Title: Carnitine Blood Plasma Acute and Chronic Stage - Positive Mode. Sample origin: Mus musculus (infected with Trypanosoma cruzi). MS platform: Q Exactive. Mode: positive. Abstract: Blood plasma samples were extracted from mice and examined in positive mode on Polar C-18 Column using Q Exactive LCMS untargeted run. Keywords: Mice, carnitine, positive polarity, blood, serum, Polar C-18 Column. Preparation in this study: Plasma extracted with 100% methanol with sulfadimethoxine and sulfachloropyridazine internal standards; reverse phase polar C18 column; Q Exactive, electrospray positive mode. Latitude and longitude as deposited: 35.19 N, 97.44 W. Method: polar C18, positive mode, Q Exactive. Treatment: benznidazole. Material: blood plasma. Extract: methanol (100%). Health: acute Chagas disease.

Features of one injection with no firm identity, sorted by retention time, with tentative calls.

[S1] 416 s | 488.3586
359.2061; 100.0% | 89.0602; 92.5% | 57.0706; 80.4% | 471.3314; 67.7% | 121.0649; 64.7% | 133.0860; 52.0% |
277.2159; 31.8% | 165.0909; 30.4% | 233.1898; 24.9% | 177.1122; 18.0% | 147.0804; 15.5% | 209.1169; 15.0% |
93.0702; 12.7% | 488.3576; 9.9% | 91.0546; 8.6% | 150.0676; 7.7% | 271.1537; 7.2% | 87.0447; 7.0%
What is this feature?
Likely CC(C)(C)CC(C)(C)c1ccc(OCCOCCOCCOCCOCCOCCO)cc1 (C26H46O7, [M+NH4]+). Likely class: Benzene and substituted derivatives.
Possible structures for C26H46O7 [M+NH4]+ (probability): CC(C)(C)CC(C)(C)c1ccc(OCCOCCOCCOCCOCCOCCO)cc1 (0.78); not listed (0.22)

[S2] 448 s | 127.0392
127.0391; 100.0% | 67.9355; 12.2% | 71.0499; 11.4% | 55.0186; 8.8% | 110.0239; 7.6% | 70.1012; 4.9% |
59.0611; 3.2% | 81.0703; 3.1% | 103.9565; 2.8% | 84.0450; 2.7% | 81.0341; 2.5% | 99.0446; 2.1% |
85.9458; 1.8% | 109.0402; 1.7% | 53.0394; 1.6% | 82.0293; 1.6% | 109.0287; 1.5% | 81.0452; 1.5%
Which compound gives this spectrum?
Composition C6H7O3+; not identified further. A better scan would help confirm this.

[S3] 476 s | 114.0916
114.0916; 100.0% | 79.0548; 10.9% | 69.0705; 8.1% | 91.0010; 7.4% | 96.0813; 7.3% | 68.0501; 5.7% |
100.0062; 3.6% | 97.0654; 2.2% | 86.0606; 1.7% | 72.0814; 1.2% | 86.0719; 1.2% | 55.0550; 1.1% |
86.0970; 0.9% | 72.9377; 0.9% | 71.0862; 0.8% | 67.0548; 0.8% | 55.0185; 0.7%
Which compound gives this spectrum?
Fragments: 97.0654 C6H9O+, 96.0813 C6H10N+, 86.0606 C4H8NO+, 79.0548 C6H7+, 69.0705 C5H9+, 68.0501 C4H6N+. Ion C6H12NO+, likely [M+H]+ of C6H11NO; structure open.
Possible structures (probability): Caprolactam, OC1=NCCCCC1 as [M+H]+ (0.12); Aminocaproic acid, NCCCCCC(=O)O as [M+H-H2O]+ (0.04); Leucine, CC(C)CC(N)C(=O)O as [M+H-H2O]+ (0.04); 3-iminohexan-2-one, CCCC(=N)C(C)=O as [M+H]+ (0.03); not listed (0.77)

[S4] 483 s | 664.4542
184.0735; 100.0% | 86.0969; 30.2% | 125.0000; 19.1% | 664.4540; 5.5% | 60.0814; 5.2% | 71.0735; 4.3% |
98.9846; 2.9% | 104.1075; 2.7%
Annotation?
Fragments: 184.0735 C5H15NO4P+, 86.0969 C5H12N+. Likely the lipid PC 26:1;O (C34H66NO9P, [M+H]+).

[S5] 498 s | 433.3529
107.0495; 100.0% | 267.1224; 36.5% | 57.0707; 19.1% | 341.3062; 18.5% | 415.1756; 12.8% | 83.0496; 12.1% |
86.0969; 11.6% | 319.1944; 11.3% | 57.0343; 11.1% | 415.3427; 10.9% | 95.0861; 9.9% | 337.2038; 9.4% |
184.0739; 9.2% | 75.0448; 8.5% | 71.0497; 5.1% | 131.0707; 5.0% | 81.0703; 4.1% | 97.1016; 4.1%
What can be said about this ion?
Mass differences fit H2O to 415.3427. By mass alone: 107.0495 C7H7O+, 95.0861 C7H11+, 86.0969 C5H12N+, 83.0496 C5H7O+, 75.0448 C3H7O2+, 71.0497 C4H7O+, 57.0707 C4H9+, 57.0343 C3H5O+.

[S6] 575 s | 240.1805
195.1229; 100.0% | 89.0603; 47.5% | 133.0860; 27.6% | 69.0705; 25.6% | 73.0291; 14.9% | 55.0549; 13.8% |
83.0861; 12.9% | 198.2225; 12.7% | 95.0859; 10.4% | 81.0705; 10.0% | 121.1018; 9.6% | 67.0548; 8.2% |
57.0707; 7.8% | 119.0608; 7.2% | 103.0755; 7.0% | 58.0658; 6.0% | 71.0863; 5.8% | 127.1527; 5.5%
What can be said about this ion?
Ion C10H26NO5+, likely [M+NH4]+ of C10H22O5; structure open. A better scan would help confirm this.
Possible structures for C10H22O5 [M+NH4]+ (probability): 3,6,9,12-Tetraoxatetradecan-1-ol, CCOCCOCCOCCOCCO (0.46); not listed (0.54)

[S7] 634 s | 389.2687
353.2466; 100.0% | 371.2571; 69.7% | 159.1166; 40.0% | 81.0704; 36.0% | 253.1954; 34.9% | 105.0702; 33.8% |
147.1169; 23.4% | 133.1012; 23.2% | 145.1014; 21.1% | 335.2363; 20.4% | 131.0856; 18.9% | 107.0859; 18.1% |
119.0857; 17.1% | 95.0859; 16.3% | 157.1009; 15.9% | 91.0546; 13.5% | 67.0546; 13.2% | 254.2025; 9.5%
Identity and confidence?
Fragments: 253.1954 C19H25+, 159.1166 C12H15+, 81.0704 C6H9+. Composition C24H37O4+; not identified further. Likely class: Steroids and steroid derivatives.

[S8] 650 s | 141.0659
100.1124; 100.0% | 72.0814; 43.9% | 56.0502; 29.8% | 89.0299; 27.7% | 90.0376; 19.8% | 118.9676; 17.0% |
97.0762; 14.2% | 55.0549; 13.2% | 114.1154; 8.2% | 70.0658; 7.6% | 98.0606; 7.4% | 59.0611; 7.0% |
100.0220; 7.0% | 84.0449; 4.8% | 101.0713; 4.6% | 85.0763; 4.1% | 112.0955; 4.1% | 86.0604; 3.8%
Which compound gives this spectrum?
Fragments: 97.0762 C5H9N2+, 70.0658 C4H8N+, 56.0502 C3H6N+, 55.0549 C4H7+. Tentative composition C6H9N2O2+. Some main peaks are unassigned, so the spectrum may be mixed.

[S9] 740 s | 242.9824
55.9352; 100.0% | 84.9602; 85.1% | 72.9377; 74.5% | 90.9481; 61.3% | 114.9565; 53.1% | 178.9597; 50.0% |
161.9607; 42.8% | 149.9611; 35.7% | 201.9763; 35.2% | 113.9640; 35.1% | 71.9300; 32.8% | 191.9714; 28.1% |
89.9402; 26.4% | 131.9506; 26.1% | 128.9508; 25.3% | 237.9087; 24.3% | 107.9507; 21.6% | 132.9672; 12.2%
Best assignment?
Likely inorganic or metal-containing ion.
